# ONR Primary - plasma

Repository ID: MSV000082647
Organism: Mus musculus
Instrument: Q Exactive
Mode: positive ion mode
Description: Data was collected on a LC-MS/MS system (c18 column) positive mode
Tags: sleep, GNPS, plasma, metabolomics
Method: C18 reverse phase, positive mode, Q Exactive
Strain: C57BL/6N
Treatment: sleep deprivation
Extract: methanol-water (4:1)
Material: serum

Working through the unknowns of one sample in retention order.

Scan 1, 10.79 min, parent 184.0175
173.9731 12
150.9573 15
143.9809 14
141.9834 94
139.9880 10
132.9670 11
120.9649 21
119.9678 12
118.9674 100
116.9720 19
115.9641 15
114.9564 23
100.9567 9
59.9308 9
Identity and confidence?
Reads as inorganic or metal-containing ion. Confidence 0.80.

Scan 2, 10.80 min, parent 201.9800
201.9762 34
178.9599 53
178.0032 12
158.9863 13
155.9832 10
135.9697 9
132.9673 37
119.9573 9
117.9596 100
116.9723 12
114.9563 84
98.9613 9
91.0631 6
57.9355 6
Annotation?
Reads as inorganic or metal-containing ion. Confidence 0.80.

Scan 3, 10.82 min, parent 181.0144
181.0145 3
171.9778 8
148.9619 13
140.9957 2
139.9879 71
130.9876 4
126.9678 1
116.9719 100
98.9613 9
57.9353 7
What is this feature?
Reads as inorganic or metal-containing ion. Confidence 0.80.

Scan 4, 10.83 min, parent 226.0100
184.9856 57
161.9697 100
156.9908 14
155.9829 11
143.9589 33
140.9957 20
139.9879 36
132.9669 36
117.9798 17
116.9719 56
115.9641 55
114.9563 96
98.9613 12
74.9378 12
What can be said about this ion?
Reads as inorganic or metal-containing ion. Confidence 0.80.

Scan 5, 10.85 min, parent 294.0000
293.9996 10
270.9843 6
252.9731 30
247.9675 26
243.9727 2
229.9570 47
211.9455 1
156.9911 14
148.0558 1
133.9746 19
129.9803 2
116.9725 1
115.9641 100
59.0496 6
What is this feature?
Reads as inorganic or metal-containing ion. Confidence 0.80.

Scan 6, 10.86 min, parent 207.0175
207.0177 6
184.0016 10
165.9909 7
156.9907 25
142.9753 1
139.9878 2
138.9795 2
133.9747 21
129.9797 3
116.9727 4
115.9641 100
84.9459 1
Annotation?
Reads as inorganic or metal-containing ion. Confidence 0.80.

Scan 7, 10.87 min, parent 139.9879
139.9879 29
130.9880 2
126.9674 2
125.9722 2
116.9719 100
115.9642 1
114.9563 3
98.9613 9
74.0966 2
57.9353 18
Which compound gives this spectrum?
Reads as inorganic or metal-containing ion. A better scan would help confirm this. Confidence 0.78.

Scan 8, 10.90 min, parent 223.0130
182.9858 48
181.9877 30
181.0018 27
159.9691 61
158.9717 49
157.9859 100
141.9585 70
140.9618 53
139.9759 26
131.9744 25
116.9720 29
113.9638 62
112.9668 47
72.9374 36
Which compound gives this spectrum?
Reads as inorganic or metal-containing ion. Confidence 0.80.

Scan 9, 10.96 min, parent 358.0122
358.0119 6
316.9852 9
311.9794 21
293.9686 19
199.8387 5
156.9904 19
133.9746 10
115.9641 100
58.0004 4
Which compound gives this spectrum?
Reads as inorganic or metal-containing ion. Confidence 0.80.

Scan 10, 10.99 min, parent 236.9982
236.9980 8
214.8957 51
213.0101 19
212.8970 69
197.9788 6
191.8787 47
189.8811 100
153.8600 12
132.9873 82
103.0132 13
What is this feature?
Reads as inorganic or metal-containing ion. Confidence 0.80.

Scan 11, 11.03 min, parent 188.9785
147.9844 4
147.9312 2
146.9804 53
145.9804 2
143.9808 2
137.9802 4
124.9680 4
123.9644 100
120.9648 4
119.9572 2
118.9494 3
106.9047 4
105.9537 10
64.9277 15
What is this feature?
Reads as inorganic or metal-containing ion. Confidence 0.80.

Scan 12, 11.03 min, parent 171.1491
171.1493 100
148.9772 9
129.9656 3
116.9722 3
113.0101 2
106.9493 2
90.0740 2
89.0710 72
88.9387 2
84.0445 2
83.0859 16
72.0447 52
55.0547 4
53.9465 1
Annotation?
C9H19N2O+; most likely C9H18N2O as [M+H]+. No structure assigned. Confidence 0.90.
Peaks:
  171.1493 precursor
  89.0710 C3H9N2O+ (C6H10 lost)
  83.0859 C6H11+ (C3H8N2O lost)
  72.0447 C3H6NO+ (C6H13N lost)
  55.0547 C4H7+
Ranked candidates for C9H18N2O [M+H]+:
  0.28 3-Cyclohexyl-1,1-dimethylurea, CN(C)C(=O)NC1CCCCC1
  0.72 something else

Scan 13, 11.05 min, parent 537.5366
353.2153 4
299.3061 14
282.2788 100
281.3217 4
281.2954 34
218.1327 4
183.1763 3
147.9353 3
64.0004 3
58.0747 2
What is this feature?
[M+H]+ of C34H68N2O2; probably N-[2-(hexadecanoylamino)ethyl]hexadecanamide, CCCCCCCCCCCCCCCC(=O)NCCNC(=O)CCCCCCCCCCCCCCC or a near isomer. Confidence 0.72.
Peaks:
  299.3061 C18H39N2O+
  282.2788 C18H36NO+
  281.2954 C18H37N2+
Ranked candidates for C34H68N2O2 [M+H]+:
  0.72 N-[2-(hexadecanoylamino)ethyl]hexadecanamide, CCCCCCCCCCCCCCCC(=O)NCCNC(=O)CCCCCCCCCCCCCCC
  0.04 2-hexyl-N-[2-(2-hexyldecanoylamino)ethyl]decanamide, CCCCCCCCC(CCCCCC)C(=O)NCCNC(=O)C(CCCCCC)CCCCCCCC
  0.24 something else

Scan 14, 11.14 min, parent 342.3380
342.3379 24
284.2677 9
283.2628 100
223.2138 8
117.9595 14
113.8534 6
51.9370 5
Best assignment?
Ion formula probably C21H44NO2+. Confidence 0.76.
Peaks:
  342.3379 precursor
  283.2628 C18H35O2+ (C3H9N lost)

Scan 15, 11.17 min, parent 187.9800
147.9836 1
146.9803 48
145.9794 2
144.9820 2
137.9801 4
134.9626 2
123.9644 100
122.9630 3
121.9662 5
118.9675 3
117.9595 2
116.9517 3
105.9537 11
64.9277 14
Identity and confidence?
Reads as inorganic or metal-containing ion. Confidence 0.80.

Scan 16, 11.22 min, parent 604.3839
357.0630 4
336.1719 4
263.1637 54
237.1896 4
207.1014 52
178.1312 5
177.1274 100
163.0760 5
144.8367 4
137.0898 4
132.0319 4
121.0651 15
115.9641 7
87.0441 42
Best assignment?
Likely Cc1cc(CCC(=O)OCCOCCOCCOC(=O)CCc2cc(C)c(O)c(C(C)(C)C)c2)cc(C(C)(C)C)c1O (C34H50O8, [M+NH4]+). Confidence 0.84.
Peaks:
  263.1637 C16H23O3+ (piece *CCOC(=O)CCc1cc(C)c(O)c(C(C)(C)C)c1)
  207.1014 C12H15O3+
  177.1274 C12H17O+ (piece *Cc1cc(C)c(O)c(C(C)(C)C)c1)
  163.0760 C10H11O2+
  121.0651 C8H9O+
  87.0441 C4H7O2+
Ranked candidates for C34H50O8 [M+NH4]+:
  0.84 Cc1cc(CCC(=O)OCCOCCOCCOC(=O)CCc2cc(C)c(O)c(C(C)(C)C)c2)cc(C(C)(C)C)c1O
  0.16 something else

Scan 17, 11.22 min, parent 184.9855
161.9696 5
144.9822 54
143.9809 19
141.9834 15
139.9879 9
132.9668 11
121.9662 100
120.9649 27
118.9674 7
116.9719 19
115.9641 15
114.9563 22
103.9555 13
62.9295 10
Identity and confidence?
Reads as inorganic or metal-containing ion. Confidence 0.80.

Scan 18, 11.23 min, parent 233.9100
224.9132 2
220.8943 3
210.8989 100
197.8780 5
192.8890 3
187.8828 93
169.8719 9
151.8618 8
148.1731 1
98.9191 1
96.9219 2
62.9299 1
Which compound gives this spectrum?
Reads as inorganic or metal-containing ion. Confidence 0.80.

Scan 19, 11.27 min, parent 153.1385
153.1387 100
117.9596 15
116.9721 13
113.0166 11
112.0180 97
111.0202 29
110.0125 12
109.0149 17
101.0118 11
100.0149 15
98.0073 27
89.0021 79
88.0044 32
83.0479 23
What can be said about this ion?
Ion formula probably C9H17N2+. This ion alone may not settle the call. Much of the strong signal is not assigned to this ion.

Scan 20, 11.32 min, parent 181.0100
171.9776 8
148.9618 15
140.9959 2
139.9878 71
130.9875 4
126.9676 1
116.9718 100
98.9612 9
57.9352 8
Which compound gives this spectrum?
Reads as inorganic or metal-containing ion. Confidence 0.80.

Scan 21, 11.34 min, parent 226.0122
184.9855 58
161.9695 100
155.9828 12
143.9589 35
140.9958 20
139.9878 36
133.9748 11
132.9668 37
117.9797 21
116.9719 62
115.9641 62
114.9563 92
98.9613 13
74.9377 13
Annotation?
Reads as inorganic or metal-containing ion. Confidence 0.80.

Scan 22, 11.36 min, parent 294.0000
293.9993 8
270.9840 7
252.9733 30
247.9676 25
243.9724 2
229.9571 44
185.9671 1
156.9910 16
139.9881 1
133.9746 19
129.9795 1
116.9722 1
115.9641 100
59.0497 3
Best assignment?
Reads as inorganic or metal-containing ion. Confidence 0.80.

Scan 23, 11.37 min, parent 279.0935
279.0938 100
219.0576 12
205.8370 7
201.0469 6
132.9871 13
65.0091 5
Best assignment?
Ion formula probably C18H16OP+.

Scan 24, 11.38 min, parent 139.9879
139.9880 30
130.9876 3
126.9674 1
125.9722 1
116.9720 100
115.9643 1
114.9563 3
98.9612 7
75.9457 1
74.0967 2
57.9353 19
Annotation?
Reads as inorganic or metal-containing ion. A better scan would help confirm this. Confidence 0.78.

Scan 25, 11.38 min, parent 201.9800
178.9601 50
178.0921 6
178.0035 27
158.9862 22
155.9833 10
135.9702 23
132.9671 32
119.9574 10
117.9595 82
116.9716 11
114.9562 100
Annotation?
Reads as inorganic or metal-containing ion. Confidence 0.80.

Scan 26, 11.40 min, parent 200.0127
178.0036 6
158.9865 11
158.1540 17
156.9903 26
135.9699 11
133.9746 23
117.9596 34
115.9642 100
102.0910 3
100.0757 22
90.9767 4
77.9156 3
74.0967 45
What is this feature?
Reads as inorganic or metal-containing ion. Confidence 0.80.

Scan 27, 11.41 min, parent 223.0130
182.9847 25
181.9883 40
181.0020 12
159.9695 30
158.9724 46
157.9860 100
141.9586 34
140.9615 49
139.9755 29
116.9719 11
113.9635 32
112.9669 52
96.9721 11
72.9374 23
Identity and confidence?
Reads as inorganic or metal-containing ion. Confidence 0.80.

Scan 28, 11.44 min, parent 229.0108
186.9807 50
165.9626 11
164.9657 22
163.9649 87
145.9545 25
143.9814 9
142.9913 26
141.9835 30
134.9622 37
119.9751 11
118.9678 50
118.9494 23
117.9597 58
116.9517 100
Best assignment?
Reads as inorganic or metal-containing ion. Confidence 0.80.

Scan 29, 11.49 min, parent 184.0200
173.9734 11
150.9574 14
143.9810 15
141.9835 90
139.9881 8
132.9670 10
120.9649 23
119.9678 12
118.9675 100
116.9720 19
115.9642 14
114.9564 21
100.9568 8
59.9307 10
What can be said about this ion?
Reads as inorganic or metal-containing ion. Confidence 0.80.
